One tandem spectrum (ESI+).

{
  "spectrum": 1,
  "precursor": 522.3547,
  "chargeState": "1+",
  "data": {"184.0752": [999, "C12H10NO+"], "504.4778": 733}
}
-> Tentative composition C26H53NO7P+. tR 91.0 min. CE 35.

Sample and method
Listed for the study as a whole: Petroselinum crispum, blank sample
MS platform: LTQ-FT (Thermo Fisher Scientific)
Sample: treatment: cultivation shelf grown, 34S labeled; cultivar: Paramount; organism: Petroselinum crispum; tissue: root
Project: LC-MS analysis of parsley
Repository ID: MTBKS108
